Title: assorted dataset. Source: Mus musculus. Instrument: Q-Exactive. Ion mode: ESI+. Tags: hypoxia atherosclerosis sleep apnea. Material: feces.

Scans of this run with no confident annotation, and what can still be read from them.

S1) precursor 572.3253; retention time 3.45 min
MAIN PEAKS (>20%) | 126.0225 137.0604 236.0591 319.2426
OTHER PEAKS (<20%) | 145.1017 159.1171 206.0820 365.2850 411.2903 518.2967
Ion C29H50NO8S+, likely [M+H]+ of C29H49NO8S; structure open. Class: Steroids and steroid derivatives. (p = 0.72).
Assigned peaks: m/z 126.0225 C2H8NO3S+; m/z 137.0604 C8H9O2+; m/z 145.1017 C11H13+; m/z 159.1171 C12H15+; m/z 206.0820 C11H12NO3+; m/z 236.0591 C8H14NO5S+; m/z 365.2850 C26H37O+; m/z 411.2903 C27H39O3+; m/z 518.2967 C29H44NO5S+

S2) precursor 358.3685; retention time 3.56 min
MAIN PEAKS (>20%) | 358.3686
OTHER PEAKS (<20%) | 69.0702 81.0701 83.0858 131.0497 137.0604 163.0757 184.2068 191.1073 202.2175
Best ion formula, uncertain: C22H48NO2+.

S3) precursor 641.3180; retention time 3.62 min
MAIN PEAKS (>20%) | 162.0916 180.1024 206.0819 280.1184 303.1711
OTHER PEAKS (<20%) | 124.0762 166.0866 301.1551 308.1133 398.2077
Best ion formula, uncertain: C33H45N4O9+. This ion alone may not settle the call. (p = 0.70).
Assigned peaks: m/z 124.0762 C7H10NO+; m/z 162.0916 C10H12NO+; m/z 166.0866 C9H12NO2+; m/z 180.1024 C10H14NO2+; m/z 206.0819 C11H12NO3+; m/z 280.1184 C14H18NO5+; m/z 301.1551 C17H21N2O3+; m/z 303.1711 C17H23N2O3+; m/z 308.1133 C15H18NO6+; m/z 398.2077 C22H28N3O4+

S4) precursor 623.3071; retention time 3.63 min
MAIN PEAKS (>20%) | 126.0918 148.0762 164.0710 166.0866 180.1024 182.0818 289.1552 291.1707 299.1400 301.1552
Ion C33H43N4O8+, likely [M+H]+ of C33H42N4O8; structure open. Class: Tetrapyrroles and derivatives. (p = 0.78).
Assigned peaks: m/z 126.0918 C7H12NO+; m/z 148.0762 C9H10NO+; m/z 164.0710 C9H10NO2+; m/z 166.0866 C9H12NO2+; m/z 180.1024 C10H14NO2+; m/z 182.0818 C9H12NO3+; m/z 289.1552 C16H21N2O3+; m/z 291.1707 C16H23N2O3+; m/z 299.1400 C17H19N2O3+; m/z 301.1552 C17H21N2O3+

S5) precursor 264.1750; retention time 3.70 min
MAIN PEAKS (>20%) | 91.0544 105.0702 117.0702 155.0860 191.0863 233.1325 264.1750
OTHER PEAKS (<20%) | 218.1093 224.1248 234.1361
Likely Nortriptyline, CNCCC=C1c2ccccc2CCc2ccccc21 (C19H21N, [M+H]+). Class: Dibenzocycloheptenes. (p = 0.73).
Assigned peaks: m/z 91.0544 C7H7+ benzyl/tropylium; m/z 105.0702 C8H9+; m/z 117.0702 C9H9+; m/z 155.0860 C12H11+; m/z 191.0863 C15H11+; m/z 218.1093 C17H14+•; m/z 233.1325 C18H17+; m/z 264.1750 C19H22N+ precursor
Structure candidates for C19H21N [M+H]+, most likely first: Nortriptyline, CNCCC=C1c2ccccc2CCc2ccccc21 (0.73); not listed (0.27)

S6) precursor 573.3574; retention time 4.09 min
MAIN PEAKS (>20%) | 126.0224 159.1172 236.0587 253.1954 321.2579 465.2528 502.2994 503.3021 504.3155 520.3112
Ion C29H53N2O7S+, likely [M+NH4]+ of C29H49NO7S; structure open. Class: Steroids and steroid derivatives. (p = 0.90).
Assigned peaks: m/z 126.0224 C2H8NO3S+; m/z 159.1172 C12H15+; m/z 253.1954 C19H25+; m/z 321.2579 C16H37N2O2S+; m/z 502.2994 C29H44NO4S+; m/z 520.3112 C29H46NO5S+

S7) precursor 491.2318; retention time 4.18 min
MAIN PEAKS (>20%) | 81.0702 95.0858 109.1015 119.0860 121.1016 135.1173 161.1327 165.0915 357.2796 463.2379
Precursor loses CO to 463.2379. Small ions: 161.1327 C12H17+, 135.1173 C10H15+, 121.1016 C9H13+, 119.0860 C9H11+, 109.1015 C8H13+, 95.0858 C7H11+, 81.0702 C6H9+.

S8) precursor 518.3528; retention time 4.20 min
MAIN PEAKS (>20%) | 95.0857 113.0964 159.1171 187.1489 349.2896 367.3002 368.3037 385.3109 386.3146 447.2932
Small ions: 159.1171 C12H15+, 113.0964 C7H13O+, 95.0857 C7H11+.

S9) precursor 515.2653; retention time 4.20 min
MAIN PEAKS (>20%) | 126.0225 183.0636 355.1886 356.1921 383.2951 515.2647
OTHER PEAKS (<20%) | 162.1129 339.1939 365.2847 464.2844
Small ions: 162.1129 C7H16NO3+.

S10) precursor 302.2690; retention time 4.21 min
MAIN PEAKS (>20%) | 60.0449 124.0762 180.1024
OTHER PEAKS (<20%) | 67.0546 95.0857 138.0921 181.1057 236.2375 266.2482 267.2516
Ion C17H36NO3+, likely [M+H]+ of C17H35NO3; structure open. Some main peaks are unassigned, so the spectrum may be mixed.

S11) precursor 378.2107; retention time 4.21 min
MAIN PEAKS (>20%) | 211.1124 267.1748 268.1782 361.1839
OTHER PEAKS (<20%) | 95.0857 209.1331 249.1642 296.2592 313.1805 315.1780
Best ion formula, uncertain: C21H32NO3S+. (p = 0.70).
Assigned peaks: m/z 95.0857 C7H11+; m/z 209.1331 C16H17+; m/z 211.1124 C15H15O+; m/z 249.1642 C19H21+; m/z 267.1748 C19H23O+; m/z 313.1805 C20H25O3+; m/z 315.1780 C20H27OS+; m/z 361.1839 C21H29O3S+

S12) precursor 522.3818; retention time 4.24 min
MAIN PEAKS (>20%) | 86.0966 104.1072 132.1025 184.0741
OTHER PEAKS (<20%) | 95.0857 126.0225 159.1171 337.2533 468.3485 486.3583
Small ions: 159.1171 C12H15+, 132.1025 C6H14NO2+, 104.1072 C5H14NO+, 95.0857 C7H11+, 86.0966 C5H12N+. Commonly read as 104.1072 (choline), though other structures fit.

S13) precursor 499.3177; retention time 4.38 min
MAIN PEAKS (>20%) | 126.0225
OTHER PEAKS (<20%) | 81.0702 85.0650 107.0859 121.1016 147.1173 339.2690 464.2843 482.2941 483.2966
Best ion formula, uncertain: C26H47N2O5S+. (p = 0.65).
Assigned peaks: m/z 81.0702 C6H9+; m/z 85.0650 C5H9O+; m/z 107.0859 C8H11+; m/z 126.0225 C2H8NO3S+; m/z 339.2690 C24H35O+; m/z 464.2843 C26H42NO4S+; m/z 482.2941 C26H44NO5S+
Structure candidates, most likely first: CC(CCC(=O)NCCS(=O)(=O)O)C1CCC2C3CC=C4CC(O)CCC4(C)C3CCC12C as [M+NH4]+ (0.09); CC(CCC(=O)NCCS(=O)(=O)O)C1CCC2C3C(O)CC4CC=CCC4(C)C3CCC12C as [M+NH4]+ (in silico) (0.03); CC(CCC(=O)NCCS(=O)(=O)O)C1CCC2C3C(O)CC4CC(N)CCC4(C)C3CCC12C as [M+H]+ (0.03); not listed (0.85)

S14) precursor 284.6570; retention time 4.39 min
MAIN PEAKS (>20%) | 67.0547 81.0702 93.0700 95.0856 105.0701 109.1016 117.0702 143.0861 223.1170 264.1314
Small ions: 81.0702 C6H9+, 67.0547 C5H7+.

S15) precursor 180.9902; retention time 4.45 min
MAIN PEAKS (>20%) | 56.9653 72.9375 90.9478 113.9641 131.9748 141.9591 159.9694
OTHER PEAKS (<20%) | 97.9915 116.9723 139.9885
Likely inorganic or metal-containing ion. (p = 0.80)

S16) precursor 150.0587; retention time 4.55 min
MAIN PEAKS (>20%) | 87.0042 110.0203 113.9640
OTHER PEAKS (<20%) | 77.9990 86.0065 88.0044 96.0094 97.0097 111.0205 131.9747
The ion is C5H12NO2S+. Some main peaks are unassigned, so the spectrum may be mixed.

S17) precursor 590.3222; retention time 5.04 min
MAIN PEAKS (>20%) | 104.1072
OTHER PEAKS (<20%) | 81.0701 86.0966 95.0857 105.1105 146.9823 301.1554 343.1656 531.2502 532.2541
Tentatively the lipid LPC 22:6 (C30H50NO7P, [M+Na]+). (p = 0.68).
Assigned peaks: m/z 86.0966 C5H12N+; m/z 104.1072 C5H14NO+; m/z 146.9823 C2H5NaO4P+; m/z 301.1554 C13H27NaO4P+; m/z 343.1656 C15H29NaO5P+; m/z 531.2502 C27H41NaO7P+

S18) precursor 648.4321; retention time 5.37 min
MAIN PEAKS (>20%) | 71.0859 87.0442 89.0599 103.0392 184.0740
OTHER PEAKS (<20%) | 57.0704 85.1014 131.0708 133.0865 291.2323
Small ions: 133.0865 C6H13O3+, 131.0708 C6H11O3+, 103.0392 C4H7O3+, 89.0599 C4H9O2+, 87.0442 C4H7O2+, 85.1014 C6H13+, 71.0859 C5H11+, 57.0704 C4H9+. Commonly read as 133.0865 (polyethylene glycol unit), 89.0599 (polyethylene glycol unit), though other structures fit.

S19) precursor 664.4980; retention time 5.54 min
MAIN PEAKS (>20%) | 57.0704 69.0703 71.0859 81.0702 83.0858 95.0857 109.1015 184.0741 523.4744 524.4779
Small ions: 109.1015 C8H13+, 95.0857 C7H11+, 83.0858 C6H11+, 81.0702 C6H9+, 71.0859 C5H11+, 69.0703 C5H9+, 57.0704 C4H9+. Ranked ion formulas (unconfirmed): C35H70NO10+ (score 0.17, explains 84%).

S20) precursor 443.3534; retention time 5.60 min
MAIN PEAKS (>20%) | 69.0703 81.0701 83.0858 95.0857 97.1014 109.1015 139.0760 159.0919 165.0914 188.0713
Small ions: 159.0919 C10H11N2+, 139.0760 C8H11O2+, 109.1015 C8H13+, 97.1014 C7H13+, 95.0857 C7H11+, 83.0858 C6H11+, 81.0701 C6H9+, 69.0703 C5H9+. Commonly read as 159.0919 (tryptophan immonium), though other structures fit.

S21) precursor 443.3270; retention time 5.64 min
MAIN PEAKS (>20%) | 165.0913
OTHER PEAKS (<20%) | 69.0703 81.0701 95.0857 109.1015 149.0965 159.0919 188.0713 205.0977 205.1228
Ranked ion formulas (unconfirmed): C27H43N2O3+ (score 0.77, explains 96%). Top candidate: [M+H]+ of C27H42N2O3. If C27H43N2O3+: fragment formulas: 205.1228 C13H17O2+, 205.0977 C11H13N2O2+, 188.0713 C11H10NO2+, 165.0913 C10H13O2+, 159.0919 C10H11N2+, 149.0965 C10H13O+, 109.1015 C8H13+, 95.0857 C7H11+, 81.0701 C6H9+, 69.0703 C5H9+.

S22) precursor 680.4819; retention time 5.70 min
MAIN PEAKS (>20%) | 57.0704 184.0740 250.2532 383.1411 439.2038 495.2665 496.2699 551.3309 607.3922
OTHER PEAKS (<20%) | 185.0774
Best ion formula, uncertain: C42H67NO4P+. (p = 0.66).
Assigned peaks: m/z 57.0704 C4H9+; m/z 184.0740 C5H15NO4P+; m/z 250.2532 C17H32N+; m/z 383.1411 C22H24O4P+; m/z 439.2038 C26H32O4P+; m/z 495.2665 C30H40O4P+; m/z 551.3309 C34H48O4P+; m/z 607.3922 C38H56O4P+

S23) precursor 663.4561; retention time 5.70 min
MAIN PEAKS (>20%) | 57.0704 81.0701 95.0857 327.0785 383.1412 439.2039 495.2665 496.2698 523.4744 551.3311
Best ion formula, uncertain: C42H64O4P+. (p = 0.83).
Assigned peaks: m/z 57.0704 C4H9+; m/z 81.0701 C6H9+; m/z 95.0857 C7H11+; m/z 327.0785 C18H16O4P+; m/z 383.1412 C22H24O4P+; m/z 439.2039 C26H32O4P+; m/z 495.2665 C30H40O4P+; m/z 551.3311 C34H48O4P+
Structure candidates for C42H63O4P [M+H]+, most likely first: Tris(2,4-di-tert-butylphenyl)phosphate, CC(C)(C)c1ccc(OP(=O)(Oc2ccc(C(C)(C)C)cc2C(C)(C)C)Oc2ccc(C(C)(C)C)cc2C(C)(C)C)c(C(C)(C)C)c1 (0.37); not listed (0.63)

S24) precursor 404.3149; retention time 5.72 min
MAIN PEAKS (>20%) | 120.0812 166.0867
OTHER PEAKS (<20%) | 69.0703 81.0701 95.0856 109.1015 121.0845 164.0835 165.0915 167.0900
Likely Phe-C16:0, CCCCCCCCCCCCCCCC(=O)NC(Cc1ccccc1)C(=O)O or a close isomer (C25H41NO3, [M+H]+). Class: Carboxylic acids and derivatives. (p = 0.84).
Assigned peaks: m/z 69.0703 C5H9+; m/z 81.0701 C6H9+; m/z 95.0856 C7H11+; m/z 109.1015 C8H13+; m/z 120.0812 C8H10N+; m/z 165.0915 C10H13O2+; m/z 166.0867 C9H12NO2+
Structure candidates for C25H41NO3 [M+H]+, most likely first: Phe-C16:0, CCCCCCCCCCCCCCCC(=O)NC(Cc1ccccc1)C(=O)O (0.84); not listed (0.16)

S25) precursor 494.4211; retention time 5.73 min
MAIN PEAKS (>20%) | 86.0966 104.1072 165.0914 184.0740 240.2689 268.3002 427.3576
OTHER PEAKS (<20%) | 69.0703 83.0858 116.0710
Small ions: 116.0710 C5H10NO2+, 104.1072 C5H14NO+, 86.0966 C5H12N+, 83.0858 C6H11+, 69.0703 C5H9+. Commonly read as 104.1072 (choline), though other structures fit.

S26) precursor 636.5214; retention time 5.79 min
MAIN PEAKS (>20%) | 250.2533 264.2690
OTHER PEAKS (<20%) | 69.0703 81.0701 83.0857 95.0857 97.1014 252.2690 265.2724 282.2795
Best ion formula, uncertain: C38H70NO6+. (p = 0.51).
Assigned peaks: m/z 69.0703 C5H9+; m/z 81.0701 C6H9+; m/z 83.0857 C6H11+; m/z 95.0857 C7H11+; m/z 97.1014 C7H13+; m/z 250.2533 C17H32N+; m/z 252.2690 C17H34N+; m/z 264.2690 C18H34N+; m/z 282.2795 C18H36NO+
Structure candidates for C38H69NO6 [M+H]+, most likely first: CCCCCCCCCCCCCC=CC(O)C(CO)NC(=O)CCCCCCC1C(O)CC(=O)C1C=CC(O)CCCCC (0.10); not listed (0.90)

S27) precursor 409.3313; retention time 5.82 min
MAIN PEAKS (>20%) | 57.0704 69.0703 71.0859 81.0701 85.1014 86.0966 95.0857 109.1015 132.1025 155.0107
Small ions: 132.1025 C6H14NO2+, 109.1015 C8H13+, 95.0857 C7H11+, 86.0966 C5H12N+, 85.1014 C6H13+, 81.0701 C6H9+, 71.0859 C5H11+, 69.0703 C5H9+, 57.0704 C4H9+. Commonly read as 86.0966 (leucine or isoleucine immonium), though other structures fit.

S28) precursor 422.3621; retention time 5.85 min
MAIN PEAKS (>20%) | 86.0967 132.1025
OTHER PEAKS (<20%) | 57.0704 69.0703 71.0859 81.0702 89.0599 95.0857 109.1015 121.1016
Likely the lipid FA 20:2 amide of leucine (C26H47NO3, [M+H]+). (p = 0.79).
Assigned peaks: m/z 57.0704 C4H9+; m/z 69.0703 C5H9+; m/z 71.0859 C5H11+; m/z 81.0702 C6H9+; m/z 86.0967 C5H12N+; m/z 95.0857 C7H11+; m/z 109.1015 C8H13+; m/z 121.1016 C9H13+; m/z 132.1025 C6H14NO2+

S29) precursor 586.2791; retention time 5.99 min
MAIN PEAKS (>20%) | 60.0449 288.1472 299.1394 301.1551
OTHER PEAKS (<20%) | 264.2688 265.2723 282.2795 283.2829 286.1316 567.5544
Small ions: 60.0449 C2H6NO+.

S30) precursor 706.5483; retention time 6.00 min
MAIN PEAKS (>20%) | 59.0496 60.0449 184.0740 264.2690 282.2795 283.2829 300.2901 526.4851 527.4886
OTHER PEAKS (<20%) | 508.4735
Precursor loses C6H12O6 to 526.4851. Ranked ion formulas (unconfirmed): C38H76NO10+ (score 0.71, explains 87%). If C38H76NO10+: assigned ions: 526.4851 C32H64NO4+, 508.4735 C32H62NO3+, 300.2901 C18H38NO2+, 282.2795 C18H36NO+, 264.2690 C18H34N+, 60.0449 C2H6NO+, 59.0496 C3H7O+.

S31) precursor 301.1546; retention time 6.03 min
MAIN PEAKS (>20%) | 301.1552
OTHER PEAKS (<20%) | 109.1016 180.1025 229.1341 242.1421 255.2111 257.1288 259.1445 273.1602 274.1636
The ion is C17H21N2O3+. This scan alone may not settle the call. (p = 0.96).
Assigned peaks: m/z 109.1016 C8H13+; m/z 180.1025 C10H14NO2+; m/z 229.1341 C14H17N2O+; m/z 242.1421 C15H18N2O+•; m/z 257.1288 C15H17N2O2+; m/z 259.1445 C15H19N2O2+; m/z 273.1602 C16H21N2O2+; m/z 301.1552 C17H21N2O3+ precursor

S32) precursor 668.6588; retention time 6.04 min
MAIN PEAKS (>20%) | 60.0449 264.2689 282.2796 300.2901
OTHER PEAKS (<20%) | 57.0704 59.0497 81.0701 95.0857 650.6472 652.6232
Likely the lipid Cer 42:0;O3 (C42H85NO4, [M+H]+). (p = 0.73).
Assigned peaks: m/z 57.0704 C4H9+; m/z 59.0497 C3H7O+; m/z 60.0449 C2H6NO+; m/z 81.0701 C6H9+; m/z 95.0857 C7H11+; m/z 264.2689 C18H34N+; m/z 282.2796 C18H36NO+; m/z 300.2901 C18H38NO2+; m/z 650.6472 C42H84NO3+; m/z 652.6232 C41H82NO4+

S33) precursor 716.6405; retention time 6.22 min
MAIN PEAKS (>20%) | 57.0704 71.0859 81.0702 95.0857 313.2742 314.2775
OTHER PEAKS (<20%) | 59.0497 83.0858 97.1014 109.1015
Ranked ion formulas (unconfirmed): C42H86NO7+ (score 0.86, explains 91%). If C42H86NO7+: fragment formulas: 313.2742 C19H37O3+, 109.1015 C8H13+, 97.1014 C7H13+, 95.0857 C7H11+, 83.0858 C6H11+, 81.0702 C6H9+, 71.0859 C5H11+, 59.0497 C3H7O+, 57.0704 C4H9+.

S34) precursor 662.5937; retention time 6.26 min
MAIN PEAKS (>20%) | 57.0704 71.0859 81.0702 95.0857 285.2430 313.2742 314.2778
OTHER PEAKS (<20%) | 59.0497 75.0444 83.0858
Ranked ion formulas (unconfirmed): C38H80NO7+ (score 0.63, explains 82%). If C38H80NO7+: fragment formulas: 313.2742 C19H37O3+, 285.2430 C17H33O3+, 95.0857 C7H11+, 83.0858 C6H11+, 81.0702 C6H9+, 75.0444 C3H7O2+, 71.0859 C5H11+, 59.0497 C3H7O+, 57.0704 C4H9+.
